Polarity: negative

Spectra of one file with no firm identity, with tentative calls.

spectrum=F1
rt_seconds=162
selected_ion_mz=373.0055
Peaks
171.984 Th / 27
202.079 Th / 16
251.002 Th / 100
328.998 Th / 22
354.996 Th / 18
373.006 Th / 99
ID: Mass differences fit H2O to 354.996. Tentative formulas, best first: C17H10ClN2O4S- (score 0.60, explains 83%). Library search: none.

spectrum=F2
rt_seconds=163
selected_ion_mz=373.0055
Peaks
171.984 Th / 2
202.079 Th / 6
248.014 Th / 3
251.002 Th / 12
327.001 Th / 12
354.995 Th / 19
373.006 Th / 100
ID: Mass differences fit H2O to 354.995, CH2O2 to 327.001. Tentative formulas, best first: C17H10ClN2O4S- (score 0.74, explains 100%). Assuming C17H10ClN2O4S-: main product ions: 354.995 C17H8ClN2O3S-, 327.001 C16H8ClN2O2S-. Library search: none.

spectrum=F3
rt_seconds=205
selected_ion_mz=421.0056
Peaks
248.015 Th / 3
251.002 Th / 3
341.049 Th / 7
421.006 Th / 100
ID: [M-H]- of C18H14O8S2; a weak lead is 4-[3-(4-sulfophenoxy)phenoxy]benzenesulfonic acid, O=S(=O)(O)c1ccc(Oc2cccc(Oc3ccc(S(=O)(=O)O)cc3)c2)cc1 or something close to it. Class: Benzene and substituted derivatives.
Ranked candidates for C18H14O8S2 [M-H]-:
  4-[4-(4-sulfophenoxy)phenoxy]benzenesulfonic acid, O=S(=O)(O)c1ccc(Oc2ccc(Oc3ccc(S(=O)(=O)O)cc3)cc2)cc1, p=30%
  4-[3-(4-sulfophenoxy)phenoxy]benzenesulfonic acid, O=S(=O)(O)c1ccc(Oc2cccc(Oc3ccc(S(=O)(=O)O)cc3)c2)cc1, p=12%
  O=S(=O)(O)c1ccccc1Oc1ccc(Oc2ccccc2S(=O)(=O)O)cc1 (in silico), p=3%
  none of these, p=55%
Assigned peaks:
  248.015: C12H8O4S-•
  251.002: C11H7O5S-
  341.049: C18H13O5S- (loss of SO3)
  421.006: C18H13O8S2- precursor

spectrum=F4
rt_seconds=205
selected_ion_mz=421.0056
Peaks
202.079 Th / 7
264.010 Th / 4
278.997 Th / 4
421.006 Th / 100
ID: Ion C18H13O8S2-, likely [M-H]- of C18H14O8S2; structure open. A better scan would help confirm this.
Ranked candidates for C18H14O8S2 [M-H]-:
  4-[4-(4-sulfophenoxy)phenoxy]benzenesulfonic acid, O=S(=O)(O)c1ccc(Oc2ccc(Oc3ccc(S(=O)(=O)O)cc3)cc2)cc1, p=9%
  O=S(=O)(c1cccc(S(=O)(=O)c2ccc(O)c(O)c2)c1)c1ccc(O)c(O)c1 (in silico), p=4%
  O=S(=O)(O)c1ccc(Oc2ccc(S(=O)(=O)c3ccc(O)c(O)c3)cc2)cc1 (in silico), p=3%
  none of these, p=84%
Assigned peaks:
  264.010: C12H8O5S-•
  278.997: C12H7O6S-
  421.006: C18H13O8S2- precursor

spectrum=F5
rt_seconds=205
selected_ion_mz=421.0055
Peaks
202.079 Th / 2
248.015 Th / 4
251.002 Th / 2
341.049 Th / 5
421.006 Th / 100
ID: [M-H]- of C18H14O8S2; a weak lead is 4-[3-(4-sulfophenoxy)phenoxy]benzenesulfonic acid, O=S(=O)(O)c1ccc(Oc2cccc(Oc3ccc(S(=O)(=O)O)cc3)c2)cc1 or something close to it.
Ranked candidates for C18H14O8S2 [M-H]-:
  4-[4-(4-sulfophenoxy)phenoxy]benzenesulfonic acid, O=S(=O)(O)c1ccc(Oc2ccc(Oc3ccc(S(=O)(=O)O)cc3)cc2)cc1, p=30%
  4-[3-(4-sulfophenoxy)phenoxy]benzenesulfonic acid, O=S(=O)(O)c1ccc(Oc2cccc(Oc3ccc(S(=O)(=O)O)cc3)c2)cc1, p=12%
  O=S(=O)(O)c1ccccc1Oc1ccc(Oc2ccccc2S(=O)(=O)O)cc1 (in silico), p=3%
  none of these, p=55%
Assigned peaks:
  248.015: C12H8O4S-•
  251.002: C11H7O5S-
  341.049: C18H13O5S- (loss of SO3)
  421.006: C18H13O8S2- precursor

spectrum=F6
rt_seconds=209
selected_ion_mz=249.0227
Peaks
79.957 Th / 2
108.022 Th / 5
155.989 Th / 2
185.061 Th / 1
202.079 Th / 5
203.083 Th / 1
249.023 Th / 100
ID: [M-H]- of C12H10O4S, probably Bisphenol S, O=S(=O)(c1ccc(O)cc1)c1ccc(O)cc1.
Ranked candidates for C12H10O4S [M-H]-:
  Bisphenol S, O=S(=O)(c1ccc(O)cc1)c1ccc(O)cc1, p=78%
  2,4 Bisphenol S, O=S(=O)(c1ccc(O)cc1)c1ccccc1O, p=7%
  none of these, p=15%
Assigned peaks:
  108.022: C6H4O2-•
  155.989: C6H4O3S-•
  185.061: C12H9O2- (loss of O2S)
  249.023: C12H9O4S- precursor

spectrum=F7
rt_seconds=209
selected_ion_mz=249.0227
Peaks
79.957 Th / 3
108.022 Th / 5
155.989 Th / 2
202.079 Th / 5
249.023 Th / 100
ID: [M-H]- of C12H10O4S, probably Bisphenol S, O=S(=O)(c1ccc(O)cc1)c1ccc(O)cc1.
Ranked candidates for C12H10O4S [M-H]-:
  Bisphenol S, O=S(=O)(c1ccc(O)cc1)c1ccc(O)cc1, p=78%
  2,4 Bisphenol S, O=S(=O)(c1ccc(O)cc1)c1ccccc1O, p=7%
  none of these, p=15%
Assigned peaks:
  108.022: C6H4O2-•
  155.989: C6H4O3S-•
  249.023: C12H9O4S- precursor

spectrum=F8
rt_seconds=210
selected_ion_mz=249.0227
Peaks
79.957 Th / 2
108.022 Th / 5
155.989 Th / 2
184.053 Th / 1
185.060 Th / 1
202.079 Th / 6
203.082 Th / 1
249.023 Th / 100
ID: [M-H]- of C12H10O4S, probably Bisphenol S, O=S(=O)(c1ccc(O)cc1)c1ccc(O)cc1.
Ranked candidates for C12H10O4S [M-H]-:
  Bisphenol S, O=S(=O)(c1ccc(O)cc1)c1ccc(O)cc1, p=78%
  2,4 Bisphenol S, O=S(=O)(c1ccc(O)cc1)c1ccccc1O, p=7%
  none of these, p=15%
Assigned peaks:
  108.022: C6H4O2-•
  155.989: C6H4O3S-•
  184.053: C12H8O2-•
  185.060: C12H9O2- (loss of O2S)
  249.023: C12H9O4S- precursor

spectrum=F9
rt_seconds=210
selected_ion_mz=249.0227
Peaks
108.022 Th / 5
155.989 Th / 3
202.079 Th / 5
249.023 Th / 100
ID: [M-H]- of C12H10O4S, probably Bisphenol S, O=S(=O)(c1ccc(O)cc1)c1ccc(O)cc1.
Ranked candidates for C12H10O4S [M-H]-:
  Bisphenol S, O=S(=O)(c1ccc(O)cc1)c1ccc(O)cc1, p=76%
  2,4 Bisphenol S, O=S(=O)(c1ccc(O)cc1)c1ccccc1O, p=7%
  none of these, p=17%
Assigned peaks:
  108.022: C6H4O2-•
  155.989: C6H4O3S-•
  249.023: C12H9O4S- precursor

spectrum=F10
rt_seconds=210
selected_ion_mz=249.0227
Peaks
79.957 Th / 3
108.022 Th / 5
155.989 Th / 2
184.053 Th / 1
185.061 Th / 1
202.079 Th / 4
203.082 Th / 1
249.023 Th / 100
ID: [M-H]- of C12H10O4S, probably Bisphenol S, O=S(=O)(c1ccc(O)cc1)c1ccc(O)cc1. Class: Benzene and substituted derivatives.
Ranked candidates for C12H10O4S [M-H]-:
  Bisphenol S, O=S(=O)(c1ccc(O)cc1)c1ccc(O)cc1, p=78%
  2,4 Bisphenol S, O=S(=O)(c1ccc(O)cc1)c1ccccc1O, p=7%
  none of these, p=15%
Assigned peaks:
  108.022: C6H4O2-•
  155.989: C6H4O3S-•
  184.053: C12H8O2-•
  185.061: C12H9O2- (loss of O2S)
  249.023: C12H9O4S- precursor

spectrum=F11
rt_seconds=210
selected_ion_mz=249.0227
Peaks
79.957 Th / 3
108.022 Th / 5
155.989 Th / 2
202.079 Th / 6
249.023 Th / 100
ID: [M-H]- of C12H10O4S, probably Bisphenol S, O=S(=O)(c1ccc(O)cc1)c1ccc(O)cc1.
Ranked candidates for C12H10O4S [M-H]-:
  Bisphenol S, O=S(=O)(c1ccc(O)cc1)c1ccc(O)cc1, p=78%
  2,4 Bisphenol S, O=S(=O)(c1ccc(O)cc1)c1ccccc1O, p=7%
  none of these, p=15%
Assigned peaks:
  108.022: C6H4O2-•
  155.989: C6H4O3S-•
  249.023: C12H9O4S- precursor

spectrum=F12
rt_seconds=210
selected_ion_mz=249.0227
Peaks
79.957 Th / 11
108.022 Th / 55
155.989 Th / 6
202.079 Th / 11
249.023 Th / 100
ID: [M-H]- of C12H10O4S, probably Bisphenol S, O=S(=O)(c1ccc(O)cc1)c1ccc(O)cc1.
Ranked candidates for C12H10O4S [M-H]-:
  Bisphenol S, O=S(=O)(c1ccc(O)cc1)c1ccc(O)cc1, p=78%
  2,4 Bisphenol S, O=S(=O)(c1ccc(O)cc1)c1ccccc1O, p=7%
  none of these, p=15%
Assigned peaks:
  108.022: C6H4O2-•
  155.989: C6H4O3S-•
  249.023: C12H9O4S- precursor

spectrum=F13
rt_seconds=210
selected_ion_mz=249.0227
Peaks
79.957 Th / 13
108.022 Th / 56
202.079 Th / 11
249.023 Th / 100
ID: [M-H]- of C12H10O4S, probably Bisphenol S, O=S(=O)(c1ccc(O)cc1)c1ccc(O)cc1.
Ranked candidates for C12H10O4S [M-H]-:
  Bisphenol S, O=S(=O)(c1ccc(O)cc1)c1ccc(O)cc1, p=76%
  2,4 Bisphenol S, O=S(=O)(c1ccc(O)cc1)c1ccccc1O, p=7%
  none of these, p=17%
Assigned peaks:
  108.022: C6H4O2-•
  249.023: C12H9O4S- precursor

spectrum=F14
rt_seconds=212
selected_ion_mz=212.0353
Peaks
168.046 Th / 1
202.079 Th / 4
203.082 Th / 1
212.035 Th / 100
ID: Best ion formula, uncertain: C12H6NO3-.

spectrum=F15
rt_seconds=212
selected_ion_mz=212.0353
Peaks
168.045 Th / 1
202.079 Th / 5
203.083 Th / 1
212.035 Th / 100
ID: Best ion formula, uncertain: C12H6NO3-.

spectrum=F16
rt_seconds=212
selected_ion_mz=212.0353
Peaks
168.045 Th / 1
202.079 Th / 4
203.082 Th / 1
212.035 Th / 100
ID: Best ion formula, uncertain: C12H6NO3-.

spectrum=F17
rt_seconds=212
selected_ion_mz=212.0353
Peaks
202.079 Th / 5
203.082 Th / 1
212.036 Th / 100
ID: Best ion formula, uncertain: C12H6NO3-.

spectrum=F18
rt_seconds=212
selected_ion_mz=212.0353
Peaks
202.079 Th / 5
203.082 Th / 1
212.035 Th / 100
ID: Best ion formula, uncertain: C12H6NO3-.

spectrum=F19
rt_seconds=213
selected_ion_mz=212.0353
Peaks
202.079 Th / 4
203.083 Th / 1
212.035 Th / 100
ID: Best ion formula, uncertain: C12H6NO3-.

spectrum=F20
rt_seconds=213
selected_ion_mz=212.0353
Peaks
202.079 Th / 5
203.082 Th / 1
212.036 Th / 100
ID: Best ion formula, uncertain: C12H6NO3-.

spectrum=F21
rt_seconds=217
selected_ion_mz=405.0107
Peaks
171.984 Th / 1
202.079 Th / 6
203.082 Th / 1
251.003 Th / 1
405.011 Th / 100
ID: Best ion formula, uncertain: C18H13O7S2-.
Ranked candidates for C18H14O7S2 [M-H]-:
  O=S(=O)(O)c1ccc(Oc2ccc(S(=O)(=O)c3ccc(O)cc3)cc2)cc1 (in silico), p=10%
  O=S(=O)(O)c1ccc(OS(=O)(=O)c2ccc(Oc3ccccc3)cc2)cc1 (in silico), p=4%
  none of these, p=86%
Assigned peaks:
  171.984: C6H4O4S-•
  251.003: C11H7O5S-
  405.011: C18H13O7S2- precursor

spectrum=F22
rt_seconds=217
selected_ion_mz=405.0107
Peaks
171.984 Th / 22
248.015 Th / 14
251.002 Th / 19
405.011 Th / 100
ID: Ion C18H13O7S2-, likely [M-H]- of C18H14O7S2; structure open. A better scan would help confirm this.
Ranked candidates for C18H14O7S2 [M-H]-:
  2,4-bis[(4-hydroxyphenyl)sulfonyl]phenol, O=S(=O)(c1ccc(O)cc1)c1ccc(O)c(S(=O)(=O)c2ccc(O)cc2)c1, p=16%
  O=S(=O)(O)c1ccc(Oc2ccc(S(=O)(=O)c3ccc(O)cc3)cc2)cc1 (in silico), p=12%
  O=S(=O)(Oc1ccc(S(=O)(=O)c2ccc(O)cc2)cc1)c1ccc(O)cc1, p=7%
  none of these, p=65%
Assigned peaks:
  171.984: C6H4O4S-•
  248.015: C12H8O4S-•
  251.002: C11H7O5S-
  405.011: C18H13O7S2- precursor

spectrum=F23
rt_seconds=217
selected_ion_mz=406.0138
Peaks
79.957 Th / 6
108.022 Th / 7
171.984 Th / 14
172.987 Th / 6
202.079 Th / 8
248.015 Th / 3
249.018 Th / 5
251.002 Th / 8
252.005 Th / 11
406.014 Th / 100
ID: Ion C18H13O7S2-, likely [M-H]- of C18H14O7S2; structure open. Class: Benzene and substituted derivatives. What was isolated is the M+1 isotope of that ion.

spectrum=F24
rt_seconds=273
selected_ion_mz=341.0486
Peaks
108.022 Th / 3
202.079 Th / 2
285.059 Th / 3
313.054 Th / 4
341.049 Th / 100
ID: Ion C18H13O5S-, likely [M-H]- of C18H14O5S; structure open. A better scan would help confirm this.
Ranked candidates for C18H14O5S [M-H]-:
  4-[4-(4-hydroxyphenyl)sulfonylphenoxy]phenol, O=S(=O)(c1ccc(O)cc1)c1ccc(Oc2ccc(O)cc2)cc1, p=32%
  none of these, p=68%
Assigned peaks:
  108.022: C6H4O2-•
  285.059: C16H13O3S- (loss of C2O2)
  313.054: C17H13O4S- (loss of CO)
  341.049: C18H13O5S- precursor

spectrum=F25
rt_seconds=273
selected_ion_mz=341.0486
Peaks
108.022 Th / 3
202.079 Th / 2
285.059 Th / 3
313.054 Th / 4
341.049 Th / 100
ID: Ion C18H13O5S-, likely [M-H]- of C18H14O5S; structure open. A better scan would help confirm this.
Ranked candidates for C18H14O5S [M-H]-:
  4-[4-(4-hydroxyphenyl)sulfonylphenoxy]phenol, O=S(=O)(c1ccc(O)cc1)c1ccc(Oc2ccc(O)cc2)cc1, p=32%
  none of these, p=68%
Assigned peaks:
  108.022: C6H4O2-•
  285.059: C16H13O3S- (loss of C2O2)
  313.054: C17H13O4S- (loss of CO)
  341.049: C18H13O5S- precursor

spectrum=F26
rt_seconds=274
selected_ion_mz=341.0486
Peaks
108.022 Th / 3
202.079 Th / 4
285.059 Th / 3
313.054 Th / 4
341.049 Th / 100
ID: Ion C18H13O5S-, likely [M-H]- of C18H14O5S; structure open. A better scan would help confirm this.
Ranked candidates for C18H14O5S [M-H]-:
  4-[4-(4-hydroxyphenyl)sulfonylphenoxy]phenol, O=S(=O)(c1ccc(O)cc1)c1ccc(Oc2ccc(O)cc2)cc1, p=32%
  none of these, p=68%
Assigned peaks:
  108.022: C6H4O2-•
  285.059: C16H13O3S- (loss of C2O2)
  313.054: C17H13O4S- (loss of CO)
  341.049: C18H13O5S- precursor

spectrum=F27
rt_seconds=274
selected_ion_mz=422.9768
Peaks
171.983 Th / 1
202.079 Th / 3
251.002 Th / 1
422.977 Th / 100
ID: Ion C18H12ClO6S2-, likely [M-H]- of C18H13ClO6S2; structure open. Class: Benzene and substituted derivatives. A better scan would help confirm this.
Ranked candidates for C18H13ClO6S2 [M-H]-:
  O=S(=O)(O)c1ccc(Oc2ccc(S(=O)(=O)c3ccc(Cl)cc3)cc2)cc1 (in silico), p=19%
  none of these, p=81%
Assigned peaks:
  171.983: C6H4O4S-•
  251.002: C11H7O5S-
  422.977: C18H12ClO6S2- precursor

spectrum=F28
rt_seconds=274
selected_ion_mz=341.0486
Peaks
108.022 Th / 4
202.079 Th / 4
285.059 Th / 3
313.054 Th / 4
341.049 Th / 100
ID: Ion C18H13O5S-, likely [M-H]- of C18H14O5S; structure open. A better scan would help confirm this.
Ranked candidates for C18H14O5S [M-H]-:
  4-[4-(4-hydroxyphenyl)sulfonylphenoxy]phenol, O=S(=O)(c1ccc(O)cc1)c1ccc(Oc2ccc(O)cc2)cc1, p=32%
  none of these, p=68%
Assigned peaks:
  108.022: C6H4O2-•
  285.059: C16H13O3S- (loss of C2O2)
  313.054: C17H13O4S- (loss of CO)
  341.049: C18H13O5S- precursor

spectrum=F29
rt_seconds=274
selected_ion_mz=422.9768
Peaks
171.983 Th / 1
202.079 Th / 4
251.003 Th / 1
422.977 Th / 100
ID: Ion C18H12ClO6S2-, likely [M-H]- of C18H13ClO6S2; structure open. A better scan would help confirm this.
Ranked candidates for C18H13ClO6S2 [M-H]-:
  O=S(=O)(O)c1ccc(Oc2ccc(S(=O)(=O)c3ccc(Cl)cc3)cc2)cc1 (in silico), p=19%
  none of these, p=81%
Assigned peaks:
  171.983: C6H4O4S-•
  251.003: C11H7O5S-
  422.977: C18H12ClO6S2- precursor

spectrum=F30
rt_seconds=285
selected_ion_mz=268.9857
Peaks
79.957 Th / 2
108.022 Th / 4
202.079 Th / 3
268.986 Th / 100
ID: Ion C12H8ClO3S-, likely [M-H]- of C12H9ClO3S; structure open. What was isolated is the M+2 isotope of that ion.
